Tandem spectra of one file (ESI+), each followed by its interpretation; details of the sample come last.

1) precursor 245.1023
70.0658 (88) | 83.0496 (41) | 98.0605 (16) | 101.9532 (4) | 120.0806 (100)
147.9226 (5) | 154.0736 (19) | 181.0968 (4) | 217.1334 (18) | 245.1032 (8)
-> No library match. Candidate ion formulas, none certain: C12H13N4O2+ (score 0.28, explains 82%). Neutral losses: C6H10O5 to 83.0496. Small ions: 120.0806 C8H10N+, 70.0658 C4H8N+. Often a marker: 120.0806 (phenylalanine immonium), 70.0658 (proline immonium); isomers are possible. Retention 135 s.

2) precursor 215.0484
86.0966 (5) | 91.8774 (5) | 125.0706 (19) (C6H9N2O+ loss of C2H2O2S) | 127.0864 (8) (C6H11N2O+ loss of C2O2S) | 169.0601 (100) (C7H9N2O3+ loss of CH2S)
215.0485 (16) (C8H11N2O3S+ precursor)
-> Ion formula probably C8H11N2O3S+. This scan alone may not settle the call. Retention 131 s.

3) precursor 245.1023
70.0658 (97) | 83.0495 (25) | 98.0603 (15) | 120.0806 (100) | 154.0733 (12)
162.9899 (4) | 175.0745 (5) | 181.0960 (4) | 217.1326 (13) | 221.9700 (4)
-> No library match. Candidate ion formulas, none certain: C12H13N4O2+ (score 0.21, explains 68%). Neutral losses: C6H10O5 to 83.0495. Small ions: 120.0806 C8H10N+, 70.0658 C4H8N+. Often a marker: 120.0806 (phenylalanine immonium), 70.0658 (proline immonium); isomers are possible. Retention 129 s.

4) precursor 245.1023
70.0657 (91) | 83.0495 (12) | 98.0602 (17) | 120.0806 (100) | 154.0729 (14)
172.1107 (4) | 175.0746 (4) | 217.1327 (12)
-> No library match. Candidate ion formulas, none certain: C12H13N4O2+ (score 0.29, explains 81%). Neutral losses: C6H10O5 to 83.0495. Small ions: 120.0806 C8H10N+, 70.0657 C4H8N+. Often a marker: 120.0806 (phenylalanine immonium), 70.0657 (proline immonium); isomers are possible. Retention 125 s.

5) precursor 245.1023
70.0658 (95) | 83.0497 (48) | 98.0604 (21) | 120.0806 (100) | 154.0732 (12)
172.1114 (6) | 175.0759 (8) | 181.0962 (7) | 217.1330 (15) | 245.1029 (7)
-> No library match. Candidate ion formulas, none certain: C12H13N4O2+ (score 0.26, explains 74%). Neutral losses: C6H10O5 to 83.0497. Small ions: 120.0806 C8H10N+, 70.0658 C4H8N+. Often a marker: 120.0806 (phenylalanine immonium), 70.0658 (proline immonium); isomers are possible. Retention 137 s.

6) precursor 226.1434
53.9398 (5) | 138.0902 (12) (C8H12NO+ loss of C4H8O2) | 208.1314 (36) (C12H18NO2+ loss of H2O) | 226.1424 (100) (C12H20NO3+ precursor)
-> C12H20NO3+; most likely C12H19NO3 as [M+H]+. No structure assigned. Retention 128 s.

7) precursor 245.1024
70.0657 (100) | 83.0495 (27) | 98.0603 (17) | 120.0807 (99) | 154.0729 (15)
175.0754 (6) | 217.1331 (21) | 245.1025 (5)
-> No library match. Candidate ion formulas, none certain: C12H13N4O2+ (score 0.51, explains 82%). Top candidate: [M+H]+ of C12H12N4O2. Assuming C12H13N4O2+: main product ions: 120.0807 C8H10N+, 98.0603 C5H8NO+, 83.0495 C5H7O+, 70.0657 C4H8N+. Retention 128 s.

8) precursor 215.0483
120.0690 (4) | 125.0709 (17) (C6H9N2O+ loss of C2H2O2S) | 127.0863 (8) (C6H11N2O+ loss of C2O2S) | 138.8268 (5) | 141.1021 (6)
169.0600 (100) (C7H9N2O3+ loss of CH2S) | 197.0438 (5) | 197.0917 (11) | 215.0478 (17) (C8H11N2O3S+ precursor)
-> Ion formula probably C8H11N2O3S+. Retention 127 s.

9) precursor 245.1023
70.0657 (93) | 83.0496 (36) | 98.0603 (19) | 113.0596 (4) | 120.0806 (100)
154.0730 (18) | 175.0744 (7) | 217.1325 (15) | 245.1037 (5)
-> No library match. Candidate ion formulas, none certain: C12H13N4O2+ (score 0.30, explains 92%). Neutral losses: C6H10O5 to 83.0496. Small ions: 120.0806 C8H10N+, 70.0657 C4H8N+. Often a marker: 120.0806 (phenylalanine immonium), 70.0657 (proline immonium); isomers are possible. Retention 131 s.

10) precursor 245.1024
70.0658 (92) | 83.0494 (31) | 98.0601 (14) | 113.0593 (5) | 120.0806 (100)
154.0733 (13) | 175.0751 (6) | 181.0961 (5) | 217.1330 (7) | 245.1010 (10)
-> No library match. Candidate ion formulas, none certain: C12H13N4O2+ (score 0.52, explains 90%). Top candidate: [M+H]+ of C12H12N4O2. Assuming C12H13N4O2+: assigned ions: 120.0806 C8H10N+, 113.0593 C6H9O2+, 98.0601 C5H8NO+, 83.0494 C5H7O+, 70.0658 C4H8N+. Retention 132 s.

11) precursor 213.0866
69.0707 (5) (C5H9+) | 70.0660 (6) (C4H8N+) | 72.0814 (13) (C4H10N+) | 94.0292 (40) (C5H4NO+) | 95.0860 (8) (C7H11+)
125.0708 (37) (C6H9N2O+ loss of C3H4O3) | 139.0387 (17) (C7H7O3+ loss of C2H6N2O) | 153.0654 (19) (C7H9N2O2+ loss of C2H4O2) | 195.0756 (100) (C9H11N2O3+ loss of H2O) | 213.0866 (11) (C9H13N2O4+ precursor)
-> [M+H]+ of C9H12N2O4; a weak lead is O=C(O)CC1NC(=O)C2CCCN2C1=O or something close to it. Retention 125 s.
Candidates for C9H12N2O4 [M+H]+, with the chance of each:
- O=C(O)CC1NC(=O)C2CCCN2C1=O 0.54
- something else 0.46

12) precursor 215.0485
54.0641 (4) | 125.0707 (18) (C6H9N2O+ loss of C2H2O2S) | 141.0656 (6) (C6H9N2O2+ loss of C2H2OS) | 169.0603 (100) (C7H9N2O3+ loss of CH2S) | 197.0918 (9)
215.0472 (19) (C8H11N2O3S+ precursor)
-> Ion formula probably C8H11N2O3S+. Retention 134 s.

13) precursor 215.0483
73.0343 (5) | 86.0798 (4) | 125.0707 (13) (C6H9N2O+ loss of C2H2O2S) | 127.0865 (8) (C6H11N2O+ loss of C2O2S) | 169.0601 (100) (C7H9N2O3+ loss of CH2S)
197.0912 (9) | 215.0483 (18) (C8H11N2O3S+ precursor)
-> Ion formula probably C8H11N2O3S+. Retention 130 s.

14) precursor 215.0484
125.0704 (17) (C6H9N2O+ loss of C2H2O2S) | 127.0867 (5) (C6H11N2O+ loss of C2O2S) | 169.0603 (100) (C7H9N2O3+ loss of CH2S) | 197.0914 (6) | 215.0481 (14) (C8H11N2O3S+ precursor)
-> Ion formula probably C8H11N2O3S+. This scan alone may not settle the call. Retention 135 s.

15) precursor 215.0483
103.0746 (5) | 125.0705 (16) (C6H9N2O+ loss of C2H2O2S) | 127.0864 (10) (C6H11N2O+ loss of C2O2S) | 150.9565 (5) | 169.0601 (100) (C7H9N2O3+ loss of CH2S)
185.2145 (5) | 197.0915 (13) | 215.0475 (10) (C8H11N2O3S+ precursor)
-> Ion formula probably C8H11N2O3S+. Retention 128 s.

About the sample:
Organism or sample type: Streptomyces coelicolor
MS platform: Diones UltiMate 3000
Preparation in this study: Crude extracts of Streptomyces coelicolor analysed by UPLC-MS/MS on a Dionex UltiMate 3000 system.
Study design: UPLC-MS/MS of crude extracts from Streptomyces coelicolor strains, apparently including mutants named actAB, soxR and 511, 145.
Project: Streptomyces data August 2019
